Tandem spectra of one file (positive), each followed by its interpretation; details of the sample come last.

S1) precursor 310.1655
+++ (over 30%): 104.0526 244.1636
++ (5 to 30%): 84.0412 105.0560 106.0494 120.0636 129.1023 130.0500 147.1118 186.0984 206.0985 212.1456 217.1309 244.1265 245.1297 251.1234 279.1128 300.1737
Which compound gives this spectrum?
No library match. No confident formula. Low-mass fragments fit 120.0636 C4H10NO3+, 106.0494 C3H8NO3+. RT = 2.4 min

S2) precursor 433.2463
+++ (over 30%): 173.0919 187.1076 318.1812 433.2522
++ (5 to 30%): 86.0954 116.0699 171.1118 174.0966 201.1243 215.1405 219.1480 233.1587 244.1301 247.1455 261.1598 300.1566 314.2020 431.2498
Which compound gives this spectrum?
[M+H]+ of C22H32N4O5; a weak lead is CC(NC(=O)C(NC(=O)C(N)Cc1ccccc1)C(C)C)C(=O)N1CCCC1C(=O)O or something close to it. Estimated probability 0.50. RT = 2.4 min.
Fragment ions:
- 86.0954 = C5H12N+
- 116.0699 = C5H10NO2+
- 171.1118 = C8H15N2O2+
- 173.0919 = C7H13N2O3+
- 187.1076 = C8H15N2O3+
- 201.1243 = C9H17N2O3+
- 219.1480 = C13H19N2O+
- 233.1587 = C9H21N4O3+
- 261.1598 = C15H21N2O2+ (C7H12N2O3 lost)
- 318.1812 = C17H24N3O3+ (C5H9NO2 lost)
Ranked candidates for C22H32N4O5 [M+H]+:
- 38% CC(NC(=O)C(NC(=O)C(N)Cc1ccccc1)C(C)C)C(=O)N1CCCC1C(=O)O
- 62% other

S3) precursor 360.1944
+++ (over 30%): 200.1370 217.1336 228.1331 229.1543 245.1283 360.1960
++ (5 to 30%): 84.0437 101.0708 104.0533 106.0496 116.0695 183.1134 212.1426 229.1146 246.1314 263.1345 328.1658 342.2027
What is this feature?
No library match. Tentative formulas, best first: C16H30N3O4S+ 0.10. Precursor loses CH4O to 328.1658. Low-mass fragments fit 116.0695 C5H10NO2+, 101.0708 C4H9N2O+. RT = 2.4 min

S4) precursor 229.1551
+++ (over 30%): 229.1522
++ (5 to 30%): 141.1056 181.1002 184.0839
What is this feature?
Composition C11H21N2O3+; not identified further. This scan alone may not settle the call. RT = 2.7 min

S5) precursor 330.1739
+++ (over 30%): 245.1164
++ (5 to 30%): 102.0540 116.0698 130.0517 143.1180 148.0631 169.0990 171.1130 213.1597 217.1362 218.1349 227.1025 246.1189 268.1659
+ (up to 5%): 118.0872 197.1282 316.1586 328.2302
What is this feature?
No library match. No confident formula. Low-mass fragments fit 116.0698 C5H10NO2+, 102.0540 C4H8NO2+. RT = 2.7 min

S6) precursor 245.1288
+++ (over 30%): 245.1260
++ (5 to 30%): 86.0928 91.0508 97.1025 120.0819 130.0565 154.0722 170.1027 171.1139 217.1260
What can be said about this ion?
Ion formula probably C14H17N2O2+. Estimated probability 0.69. RT = 2.7 min.
Fragment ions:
- 91.0508 = C2H7N2O2+ (C12H10 lost)
- 97.1025 = C7H13+ (C7H4N2O2 lost)
- 120.0819 = C8H10N+ (C6H7NO2 lost)
- 245.1260 = C14H17N2O2+ precursor

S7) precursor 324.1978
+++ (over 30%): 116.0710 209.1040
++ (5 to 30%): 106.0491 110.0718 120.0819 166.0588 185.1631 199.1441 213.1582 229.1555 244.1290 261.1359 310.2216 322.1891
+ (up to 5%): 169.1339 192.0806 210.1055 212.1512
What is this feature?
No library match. No confident formula. Low-mass fragments fit 116.0710 C5H10NO2+, 106.0491 C3H8NO3+. RT = 2.8 min

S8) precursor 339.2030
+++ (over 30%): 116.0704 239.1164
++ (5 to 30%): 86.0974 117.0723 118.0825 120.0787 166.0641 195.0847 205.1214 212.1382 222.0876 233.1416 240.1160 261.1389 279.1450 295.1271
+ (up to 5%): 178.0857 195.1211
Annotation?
Ion formula probably C16H27N4O4+. Estimated probability 0.77. RT = 2.8 min.
Fragment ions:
- 86.0974 = C5H12N+
- 116.0704 = C5H10NO2+
- 166.0641 = C12H8N+ (C4H19N3O4 lost)
- 178.0857 = C10H12NO2+ (C6H15N3O2 lost)
- 205.1214 = C13H17O2+ (C3H10N4O2 lost)
- 212.1382 = C10H18N3O2+ (C6H9NO2 lost)
- 222.0876 = C10H12N3O3+ (C6H15NO lost)
- 233.1416 = C12H17N4O+ (C4H10O3 lost)
- 239.1164 = C15H15N2O+ (CH12N2O3 lost)
- 279.1450 = C13H19N4O3+ (C3H8O lost)

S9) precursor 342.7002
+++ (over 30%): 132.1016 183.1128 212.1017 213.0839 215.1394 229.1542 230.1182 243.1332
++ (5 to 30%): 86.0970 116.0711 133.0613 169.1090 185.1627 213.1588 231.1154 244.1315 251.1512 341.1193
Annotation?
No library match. No confident formula. Low-mass fragments fit 116.0711 C5H10NO2+, 86.0970 C5H12N+. Possible markers: 86.0970 (leucine or isoleucine immonium). RT = 2.8 min

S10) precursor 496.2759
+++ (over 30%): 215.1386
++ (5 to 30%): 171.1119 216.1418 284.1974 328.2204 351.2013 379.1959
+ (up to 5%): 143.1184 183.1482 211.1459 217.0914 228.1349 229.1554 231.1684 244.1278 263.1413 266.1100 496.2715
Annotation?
Ion formula probably C23H38N5O7+. Estimated probability 0.68. RT = 2.9 min.
Fragment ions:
- 171.1119 = C8H15N2O2+
- 215.1386 = C10H19N2O3+
- 351.2013 = C17H27N4O4+ (C6H11NO3 lost)
- 379.1959 = C18H27N4O5+ (C5H11NO2 lost)
- 496.2715 = C23H38N5O7+ precursor

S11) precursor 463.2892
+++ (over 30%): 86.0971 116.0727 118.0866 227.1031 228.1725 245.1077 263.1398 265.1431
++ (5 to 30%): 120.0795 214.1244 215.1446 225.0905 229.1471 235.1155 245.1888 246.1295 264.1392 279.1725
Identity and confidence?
Ion formula probably C22H40N4NaO5+. This ion alone may not settle the call. Estimated probability 0.64. RT = 3.0 min.
Fragment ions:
- 86.0971 = C5H12N+
- 118.0866 = C5H12NO2+
- 214.1244 = C14H16NO+
- 215.1446 = C15H19O+
- 229.1471 = C13H17N4+
- 235.1155 = C9H16N4NaO2+

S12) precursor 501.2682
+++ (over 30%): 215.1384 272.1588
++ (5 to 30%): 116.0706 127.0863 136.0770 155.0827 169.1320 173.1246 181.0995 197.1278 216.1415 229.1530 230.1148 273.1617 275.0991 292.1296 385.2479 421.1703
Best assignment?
Ion formula probably C21H37N6O8+. This scan alone may not settle the call. Estimated probability 0.72. RT = 3.0 min.
Fragment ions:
- 116.0706 = C5H10NO2+
- 127.0863 = C6H11N2O+
- 136.0770 = C8H10NO+
- 155.0827 = C7H11N2O2+
- 181.0995 = C14H13+
- 197.1278 = C10H17N2O2+
- 215.1384 = C10H19N2O3+
- 229.1530 = C11H21N2O3+
- 385.2479 = C18H33N4O5+ (C3H4N2O3 lost)

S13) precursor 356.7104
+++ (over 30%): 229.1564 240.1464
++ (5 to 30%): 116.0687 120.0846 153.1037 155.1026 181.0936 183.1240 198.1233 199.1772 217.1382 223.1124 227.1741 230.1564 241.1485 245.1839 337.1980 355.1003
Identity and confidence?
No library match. No confident formula. Low-mass fragments fit 153.1037 C8H13N2O+, 116.0687 C5H10NO2+. RT = 3.0 min

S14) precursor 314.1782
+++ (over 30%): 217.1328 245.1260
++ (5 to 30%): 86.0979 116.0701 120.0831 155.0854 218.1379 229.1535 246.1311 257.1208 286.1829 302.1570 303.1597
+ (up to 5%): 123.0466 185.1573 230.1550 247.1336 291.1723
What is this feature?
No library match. Tentative formulas, best first: C12H28NO8+ 0.09. Low-mass fragments fit 116.0701 C5H10NO2+, 86.0979 C5H12N+. Possible markers: 86.0979 (leucine or isoleucine immonium). RT = 3.0 min

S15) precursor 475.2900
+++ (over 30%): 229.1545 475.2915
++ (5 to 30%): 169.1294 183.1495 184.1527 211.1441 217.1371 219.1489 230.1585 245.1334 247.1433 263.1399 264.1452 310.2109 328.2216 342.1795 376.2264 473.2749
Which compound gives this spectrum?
Ion formula probably C25H39N4O5+. Estimated probability 0.58. RT = 3.1 min.
Fragment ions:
- 183.1495 = C10H19N2O+
- 211.1441 = C11H19N2O2+
- 219.1489 = C13H19N2O+
- 229.1545 = C11H21N2O3+
- 245.1334 = C19H17+
- 247.1433 = C14H19N2O2+
- 263.1399 = C14H19N2O3+
- 310.2109 = C16H28N3O3+ (C9H11NO2 lost)
- 328.2216 = C16H30N3O4+ (C9H9NO lost)
- 342.1795 = C19H24N3O3+ (C6H15NO2 lost)
- 475.2915 = C25H39N4O5+ precursor

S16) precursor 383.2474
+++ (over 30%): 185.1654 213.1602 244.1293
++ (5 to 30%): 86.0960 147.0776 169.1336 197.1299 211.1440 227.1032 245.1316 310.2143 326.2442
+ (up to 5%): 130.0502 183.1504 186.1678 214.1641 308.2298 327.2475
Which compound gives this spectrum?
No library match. No confident formula. Low-mass fragments fit 86.0960 C5H12N+. RT = 3.2 min

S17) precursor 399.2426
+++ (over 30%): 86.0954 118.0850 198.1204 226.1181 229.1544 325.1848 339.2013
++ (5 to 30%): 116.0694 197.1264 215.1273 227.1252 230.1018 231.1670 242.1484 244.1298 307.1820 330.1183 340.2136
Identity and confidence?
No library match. No confident formula. Low-mass fragments fit 118.0850 C5H12NO2+, 116.0694 C5H10NO2+, 86.0954 C5H12N+. Possible markers: 86.0954 (leucine or isoleucine immonium). RT = 3.2 min

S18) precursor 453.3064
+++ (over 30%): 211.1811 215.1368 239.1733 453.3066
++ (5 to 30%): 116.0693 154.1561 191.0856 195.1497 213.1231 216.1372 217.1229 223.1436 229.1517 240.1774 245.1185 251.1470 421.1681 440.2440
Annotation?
Ion C23H41N4O5+, likely [M+H]+ of C23H40N4O5; structure open. This scan alone may not settle the call. Estimated probability 0.71. RT = 3.3 min.
Fragment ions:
- 116.0693 = C5H10NO2+
- 191.0856 = C15H11+
- 195.1497 = C11H19N2O+
- 211.1811 = C12H23N2O+
- 213.1231 = C10H17N2O3+
- 215.1368 = C10H19N2O3+
- 217.1229 = C14H17O2+
- 223.1436 = C12H19N2O2+
- 229.1517 = C11H21N2O3+
- 245.1185 = C15H17O3+
- 453.3066 = C23H41N4O5+ precursor

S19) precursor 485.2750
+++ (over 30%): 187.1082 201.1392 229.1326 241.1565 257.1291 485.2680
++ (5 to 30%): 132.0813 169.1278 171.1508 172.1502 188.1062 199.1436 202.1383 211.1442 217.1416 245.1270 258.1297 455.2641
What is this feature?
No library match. No confident formula. Precursor loses CH2O to 455.2641. Low-mass fragments fit 171.1508 C9H19N2O+. RT = 3.3 min

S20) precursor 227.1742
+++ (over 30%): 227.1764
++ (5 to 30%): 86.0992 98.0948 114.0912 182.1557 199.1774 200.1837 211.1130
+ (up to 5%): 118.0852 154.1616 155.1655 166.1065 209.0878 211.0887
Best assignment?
Composition C12H23N2O2+; not identified further. This scan alone may not settle the call. RT = 3.4 min

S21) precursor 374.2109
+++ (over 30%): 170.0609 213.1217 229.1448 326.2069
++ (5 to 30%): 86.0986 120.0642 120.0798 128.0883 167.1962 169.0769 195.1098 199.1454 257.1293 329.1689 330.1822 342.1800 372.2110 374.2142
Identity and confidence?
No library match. No confident formula. Precursor loses CH4S to 326.2069. Low-mass fragments fit 120.0642 C4H10NO3+. RT = 3.4 min

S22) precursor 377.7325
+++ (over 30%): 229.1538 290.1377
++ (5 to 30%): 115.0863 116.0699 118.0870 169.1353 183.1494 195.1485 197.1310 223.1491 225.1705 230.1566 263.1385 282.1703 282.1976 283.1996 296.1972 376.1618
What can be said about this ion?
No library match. No confident formula. Low-mass fragments fit 169.1353 C9H17N2O+, 118.0870 C5H12NO2+, 116.0699 C5H10NO2+, 115.0863 C5H11N2O+. RT = 3.4 min

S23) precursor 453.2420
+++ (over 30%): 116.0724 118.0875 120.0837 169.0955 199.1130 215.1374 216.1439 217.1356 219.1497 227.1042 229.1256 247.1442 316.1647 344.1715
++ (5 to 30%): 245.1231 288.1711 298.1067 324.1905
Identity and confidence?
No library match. No confident formula. Low-mass fragments fit 118.0875 C5H12NO2+. RT = 3.5 min

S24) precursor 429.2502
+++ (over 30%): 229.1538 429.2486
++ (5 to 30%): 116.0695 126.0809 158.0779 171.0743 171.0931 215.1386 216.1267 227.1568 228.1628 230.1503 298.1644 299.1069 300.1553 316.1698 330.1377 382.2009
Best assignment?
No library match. No confident formula. Low-mass fragments fit 116.0695 C5H10NO2+. RT = 3.6 min

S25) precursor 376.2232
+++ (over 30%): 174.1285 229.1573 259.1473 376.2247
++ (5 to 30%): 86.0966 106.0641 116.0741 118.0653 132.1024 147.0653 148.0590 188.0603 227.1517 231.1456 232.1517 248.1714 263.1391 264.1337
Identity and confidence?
Ion formula probably C20H30N3O4+. This scan alone may not settle the call. Estimated probability 0.86. RT = 3.7 min.
Fragment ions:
- 86.0966 = C5H12N+
- 106.0641 = C7H8N+
- 118.0653 = C8H8N+
- 132.1024 = C6H14NO2+
- 147.0653 = C6H11O4+
- 148.0590 = C5H10NO4+
- 174.1285 = C12H16N+
- 229.1573 = C16H21O+ (C4H9N3O3 lost)
- 232.1517 = C11H22NO4+ (C9H8N2 lost)
- 263.1391 = C14H19N2O3+ (C6H11NO lost)
- 264.1337 = C13H18N3O3+ (C7H12O lost)
- 376.2247 = C20H30N3O4+ precursor

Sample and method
Organism: Staphylococcus epidermidis
Mass spectrometer: maXis
Sample metadata: medium: Tryptic Soy Broth; material: bacterial culture supernatant extract; setting: healthy human skin isolate; extract: methanol
Study: Staphylococcus healthy skin isolates
